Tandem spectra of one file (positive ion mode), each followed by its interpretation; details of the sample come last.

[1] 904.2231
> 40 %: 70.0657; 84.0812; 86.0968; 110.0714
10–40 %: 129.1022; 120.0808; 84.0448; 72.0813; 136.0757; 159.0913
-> Low-mass fragments fit 159.0913 C10H11N2+, 120.0808 C8H10N+, 86.0968 C5H12N+, 84.0812 C5H10N+, 84.0448 C4H6NO+, 72.0813 C4H10N+, 70.0657 C4H8N+. Often a marker: 120.0808 (phenylalanine immonium), 86.0968 (leucine or isoleucine immonium), 84.0812 (lysine or pipecolate immonium); isomers are possible. tR 147 s.

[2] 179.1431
> 40 %: 111.9685; 81.0703 [C6H9+]; 95.0858 [C7H11+]; 67.0548 [C5H7+]; 91.0546 [C7H7+]; 116.9720; 179.1422 [C12H19O+ precursor]; 79.0547 [C6H7+]; 139.9238; 93.0702 [C7H9+]
-> Ion formula C12H19O+; adduct and structure open. tR 172 s.

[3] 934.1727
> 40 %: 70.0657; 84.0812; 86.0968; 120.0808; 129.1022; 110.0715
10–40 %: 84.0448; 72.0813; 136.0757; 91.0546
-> Low-mass fragments fit 120.0808 C8H10N+, 91.0546 C7H7+, 86.0968 C5H12N+, 84.0812 C5H10N+, 84.0448 C4H6NO+, 72.0813 C4H10N+, 70.0657 C4H8N+. Often a marker: 120.0808 (phenylalanine immonium), 86.0968 (leucine or isoleucine immonium), 84.0812 (lysine or pipecolate immonium); isomers are possible. tR 155 s.

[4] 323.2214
> 40 %: 280.1803; 175.1229; 81.0704 [C6H9+]; 289.1791 [C18H25O3+]; 67.0548 [C5H7+]; 79.0547 [C6H7+]
10–40 %: 93.0703 [C7H9+]; 95.0858 [C7H11+]; 91.0546 [C7H7+]; 109.0649 [C7H9O+]
-> Ion formula probably C19H31O4+. tR 163 s.

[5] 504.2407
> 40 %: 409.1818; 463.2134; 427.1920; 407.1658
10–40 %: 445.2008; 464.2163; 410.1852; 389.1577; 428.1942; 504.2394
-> Unknown. tR 163 s.

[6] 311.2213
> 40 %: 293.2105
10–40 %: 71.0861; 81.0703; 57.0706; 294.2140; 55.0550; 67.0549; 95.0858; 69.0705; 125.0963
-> Precursor loses H2O to 293.2105. Low-mass fragments fit 95.0858 C7H11+, 81.0703 C6H9+, 71.0861 C5H11+, 69.0705 C5H9+, 67.0549 C5H7+, 57.0706 C4H9+, 55.0550 C4H7+. tR 177 s.

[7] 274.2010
> 40 %: 81.0704 [C6H9+]; 105.0701 [C8H9+]; 91.0546 [C7H7+]; 95.0859 [C7H11+]; 67.0548 [C5H7+]; 93.0702 [C7H9+]; 79.0548 [C6H7+]; 119.0857 [C9H11+]; 69.0704 [C5H9+]; 253.0407
-> C14H28NO4+; most likely C14H27NO4 as [M+H]+. No structure assigned. tR 157 s.

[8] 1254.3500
> 40 %: 120.0808 [C8H10N+]; 110.0714 [C5H8N3+]; 129.1022 [C6H13N2O+]; 136.0757 [C8H10NO+]
10–40 %: 91.0546 [C7H7+]; 103.0545 [C8H7+]; 101.0713 [C4H9N2O+]; 93.0450 [C5H5N2+]; 159.0915 [C10H11N2+]; 130.0649 [C9H8N+]
-> [M+H]+ of C53H63N11O19S3; probably CSCCC(NC(=O)C(Cc1c[nH]c2ccccc12)NC(=O)CNC(=O)C(Cc1ccc(OS(=O)(=O)O)cc1)NC(=O)C(Cc1ccc(OS(=O)(=O)O)cc1)NC(=O)C(N)CC(N)=O)C(=O)NC(CC(=O)O)C(=O)NC(Cc1ccccc1)C(N)=O or a near isomer. tR 149 s.
Structure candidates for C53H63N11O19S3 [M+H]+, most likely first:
  CSCCC(NC(=O)C(Cc1c[nH]c2ccccc12)NC(=O)CNC(=O)C(Cc1ccc(OS(=O)(=O)O)cc1)NC(=O)C(Cc1ccc(OS(=O)(=O)O)cc1)NC(=O)C(N)CC(N)=O)C(=O)NC(CC(=O)O)C(=O)NC(Cc1ccccc1)C(N)=O: 0.70
  not listed: 0.30

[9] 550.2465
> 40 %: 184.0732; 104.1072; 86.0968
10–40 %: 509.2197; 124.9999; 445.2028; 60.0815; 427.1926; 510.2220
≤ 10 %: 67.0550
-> Low-mass fragments fit 104.1072 C5H14NO+, 86.0968 C5H12N+, 67.0550 C5H7+, 60.0815 C3H10N+. Often a marker: 104.1072 (choline); isomers are possible. Ranked ion formulas (unconfirmed): C22H41NNaO13+, score 0.14. tR 160 s.

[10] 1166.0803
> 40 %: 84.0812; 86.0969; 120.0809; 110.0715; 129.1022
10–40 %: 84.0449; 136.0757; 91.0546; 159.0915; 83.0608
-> Low-mass fragments fit 159.0915 C10H11N2+, 120.0809 C8H10N+, 91.0546 C7H7+, 86.0969 C5H12N+, 84.0812 C5H10N+, 84.0449 C4H6NO+, 83.0608 C4H7N2+. Often a marker: 120.0809 (phenylalanine immonium), 91.0546 (benzyl or tropylium), 86.0969 (leucine or isoleucine immonium); isomers are possible. tR 152 s.

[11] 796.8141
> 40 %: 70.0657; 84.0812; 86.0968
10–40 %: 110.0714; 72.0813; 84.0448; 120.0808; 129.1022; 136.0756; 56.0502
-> Low-mass fragments fit 120.0808 C8H10N+, 86.0968 C5H12N+, 84.0812 C5H10N+, 84.0448 C4H6NO+, 72.0813 C4H10N+, 70.0657 C4H8N+, 56.0502 C3H6N+. Often a marker: 120.0808 (phenylalanine immonium), 86.0968 (leucine or isoleucine immonium), 84.0812 (lysine or pipecolate immonium); isomers are possible. tR 149 s.

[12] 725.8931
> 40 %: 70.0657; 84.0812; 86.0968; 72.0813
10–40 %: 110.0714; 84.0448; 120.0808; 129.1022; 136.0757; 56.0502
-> Low-mass fragments fit 120.0808 C8H10N+, 86.0968 C5H12N+, 84.0812 C5H10N+, 84.0448 C4H6NO+, 72.0813 C4H10N+, 70.0657 C4H8N+, 56.0502 C3H6N+. Often a marker: 120.0808 (phenylalanine immonium), 86.0968 (leucine or isoleucine immonium), 84.0812 (lysine or pipecolate immonium); isomers are possible. tR 149 s.

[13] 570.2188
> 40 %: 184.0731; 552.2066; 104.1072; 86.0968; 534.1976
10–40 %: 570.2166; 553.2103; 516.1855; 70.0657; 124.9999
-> Precursor loses 2 H2O to 534.1976. Ranked ion formulas (unconfirmed): C26H36NO13+, score 0.82. Assuming C26H36NO13+: peaks explained: 552.2066 C26H34NO12+, 534.1976 C26H32NO11+, 104.1072 C5H14NO+, 86.0968 C5H12N+, 70.0657 C4H8N+. tR 150 s.

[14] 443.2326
> 40 %: 443.2343 [C28H31N2O3+ precursor]
10–40 %: 399.1696 [C25H23N2O3+]; 400.1721
≤ 10 %: 67.0548 [C5H7+]; 95.0860 [C7H11+]; 79.0549 [C6H7+]; 81.0704 [C6H9+]; 85.0289 [C4H5O2+]; 184.0732; 413.1834
-> Ion formula probably C28H31N2O3+. A better scan would help confirm this. tR 165 s.

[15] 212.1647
> 40 %: 212.1642 [C12H22NO2+ precursor]; 149.9403; 69.0704 [C5H9+]; 83.0860 [C6H11+]; 166.1589 [C11H20N+]; 81.0704 [C6H9+]; 149.1324 [C11H17+]; 131.9298; 93.0703 [C7H9+]; 55.0549 [C4H7+]
-> Ion formula C12H22NO2+; adduct and structure open. tR 153 s.

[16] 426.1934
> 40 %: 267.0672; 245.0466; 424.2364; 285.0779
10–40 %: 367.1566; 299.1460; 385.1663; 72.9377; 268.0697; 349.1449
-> No confident match or formula. tR 158 s.

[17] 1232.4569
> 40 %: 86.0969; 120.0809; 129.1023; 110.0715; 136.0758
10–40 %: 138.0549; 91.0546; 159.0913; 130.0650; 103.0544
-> Low-mass fragments fit 159.0913 C10H11N2+, 130.0650 C9H8N+, 120.0809 C8H10N+, 103.0544 C8H7+, 91.0546 C7H7+, 86.0969 C5H12N+. Often a marker: 159.0913 (tryptophan immonium), 130.0650 (indole methylene), 120.0809 (phenylalanine immonium); isomers are possible. tR 152 s.

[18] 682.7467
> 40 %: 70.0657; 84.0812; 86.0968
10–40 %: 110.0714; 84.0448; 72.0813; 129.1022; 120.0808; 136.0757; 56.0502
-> Low-mass fragments fit 120.0808 C8H10N+, 86.0968 C5H12N+, 84.0812 C5H10N+, 84.0448 C4H6NO+, 72.0813 C4H10N+, 70.0657 C4H8N+, 56.0502 C3H6N+. Often a marker: 120.0808 (phenylalanine immonium), 86.0968 (leucine or isoleucine immonium), 84.0812 (lysine or pipecolate immonium); isomers are possible. tR 149 s.

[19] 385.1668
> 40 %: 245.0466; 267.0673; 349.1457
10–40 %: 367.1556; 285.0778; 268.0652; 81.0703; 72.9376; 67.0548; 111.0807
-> Probably not a sample metabolite as such: iron adduct ion, FeC18H33O5+. tR 157 s.

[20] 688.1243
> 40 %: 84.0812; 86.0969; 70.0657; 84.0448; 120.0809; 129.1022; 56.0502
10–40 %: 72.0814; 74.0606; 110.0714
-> Low-mass fragments fit 120.0809 C8H10N+, 86.0969 C5H12N+, 84.0812 C5H10N+, 84.0448 C4H6NO+, 74.0606 C3H8NO+, 72.0814 C4H10N+, 70.0657 C4H8N+, 56.0502 C3H6N+. Often a marker: 120.0809 (phenylalanine immonium), 86.0969 (leucine or isoleucine immonium), 84.0812 (lysine or pipecolate immonium); isomers are possible. tR 144 s.

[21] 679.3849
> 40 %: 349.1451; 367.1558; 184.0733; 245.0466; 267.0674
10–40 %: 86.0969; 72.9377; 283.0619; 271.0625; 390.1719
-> Low-mass fragments fit 86.0969 C5H12N+. tR 173 s.

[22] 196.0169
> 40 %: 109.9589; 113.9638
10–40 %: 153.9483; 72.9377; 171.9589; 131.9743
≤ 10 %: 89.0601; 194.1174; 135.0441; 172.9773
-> Likely inorganic or metal-containing ion. tR 154 s.

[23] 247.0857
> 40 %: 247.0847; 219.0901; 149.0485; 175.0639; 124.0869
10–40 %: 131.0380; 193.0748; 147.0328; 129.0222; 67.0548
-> Probably not a sample metabolite as such: calcium adduct ion, CaC9H19O5+. tR 146 s.

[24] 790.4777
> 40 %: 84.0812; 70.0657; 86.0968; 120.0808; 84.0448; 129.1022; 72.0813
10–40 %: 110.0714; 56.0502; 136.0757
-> Low-mass fragments fit 120.0808 C8H10N+, 86.0968 C5H12N+, 84.0812 C5H10N+, 84.0448 C4H6NO+, 72.0813 C4H10N+, 70.0657 C4H8N+, 56.0502 C3H6N+. Often a marker: 120.0808 (phenylalanine immonium), 86.0968 (leucine or isoleucine immonium), 84.0812 (lysine or pipecolate immonium); isomers are possible. tR 146 s.

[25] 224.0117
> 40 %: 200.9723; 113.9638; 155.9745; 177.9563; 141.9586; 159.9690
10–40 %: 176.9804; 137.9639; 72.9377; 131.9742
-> Likely inorganic or metal-containing ion. tR 151 s.

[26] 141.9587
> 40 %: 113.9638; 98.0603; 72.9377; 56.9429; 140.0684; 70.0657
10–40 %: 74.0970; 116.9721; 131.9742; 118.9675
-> Probably not a sample metabolite as such: iron adduct ion, FeC3H4NO2+. tR 152 s.

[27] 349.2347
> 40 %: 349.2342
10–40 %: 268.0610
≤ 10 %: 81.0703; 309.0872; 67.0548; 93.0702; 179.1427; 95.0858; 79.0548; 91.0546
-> Low-mass fragments fit 95.0858 C7H11+, 93.0702 C7H9+, 91.0546 C7H7+, 81.0703 C6H9+, 79.0548 C6H7+, 67.0548 C5H7+. Often a marker: 91.0546 (benzyl or tropylium); isomers are possible. tR 180 s.

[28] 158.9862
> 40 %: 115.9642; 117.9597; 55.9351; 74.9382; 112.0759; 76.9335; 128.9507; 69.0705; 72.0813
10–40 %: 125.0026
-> Likely inorganic or metal-containing ion. tR 153 s.

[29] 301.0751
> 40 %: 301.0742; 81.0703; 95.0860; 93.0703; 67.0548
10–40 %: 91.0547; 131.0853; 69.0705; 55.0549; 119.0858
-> Ranked ion formulas (unconfirmed): C14H13N4O2S+, score 0.50. If right, neutral C14H12N4O2S, [M+H]+. Assuming C14H13N4O2S+: assigned ions: 131.0853 C10H11+, 93.0703 C7H9+, 91.0547 C7H7+, 81.0703 C6H9+, 67.0548 C5H7+, 55.0549 C4H7+. tR 164 s.

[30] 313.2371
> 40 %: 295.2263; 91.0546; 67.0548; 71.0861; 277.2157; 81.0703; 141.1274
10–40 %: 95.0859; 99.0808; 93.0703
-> Precursor loses H2O to 295.2263, 2 H2O to 277.2157. Low-mass fragments fit 95.0859 C7H11+, 93.0703 C7H9+, 91.0546 C7H7+, 81.0703 C6H9+, 71.0861 C5H11+, 67.0548 C5H7+. Often a marker: 91.0546 (benzyl or tropylium); isomers are possible. tR 163 s.

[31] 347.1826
> 40 %: 347.1822 [C18H28NaO5+ precursor]
10–40 %: 261.1456 [C14H22NaO3+]; 223.0939 [C10H16NaO4+]
≤ 10 %: 91.0546 [C7H7+]; 67.0548 [C5H7+]; 81.0704 [C6H9+]; 79.0547 [C6H7+]; 93.0702 [C7H9+]; 95.0859 [C7H11+]; 105.0702 [C8H9+]
-> Ion formula probably C18H28NaO5+. tR 163 s.

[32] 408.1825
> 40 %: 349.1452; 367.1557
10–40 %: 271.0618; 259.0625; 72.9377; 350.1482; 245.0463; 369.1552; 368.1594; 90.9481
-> Ranked ion formulas (unconfirmed): C24H26NO5+, score 0.45. tR 171 s.

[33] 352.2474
> 40 %: 352.2481 [C20H34NO4+ precursor]; 81.0703 [C6H9+]; 67.0549 [C5H7+]; 277.2153 [C18H29O2+]; 93.0702 [C7H9+]; 256.0027
10–40 %: 79.0548 [C6H7+]; 95.0858 [C7H11+]; 69.0705 [C5H9+]; 55.0549 [C4H7+]
-> A weak lead: FA 18:3;O amide of glycine, C20H33NO4, [M+H]+. tR 177 s.

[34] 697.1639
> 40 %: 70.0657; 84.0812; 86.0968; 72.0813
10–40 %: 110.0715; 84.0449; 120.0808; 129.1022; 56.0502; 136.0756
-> Low-mass fragments fit 120.0808 C8H10N+, 86.0968 C5H12N+, 84.0812 C5H10N+, 84.0449 C4H6NO+, 72.0813 C4H10N+, 70.0657 C4H8N+, 56.0502 C3H6N+. Often a marker: 120.0808 (phenylalanine immonium), 86.0968 (leucine or isoleucine immonium), 84.0812 (lysine or pipecolate immonium); isomers are possible. tR 152 s.

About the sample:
MS platform: Q Exactive Plus
Run type: pooled QC
Method: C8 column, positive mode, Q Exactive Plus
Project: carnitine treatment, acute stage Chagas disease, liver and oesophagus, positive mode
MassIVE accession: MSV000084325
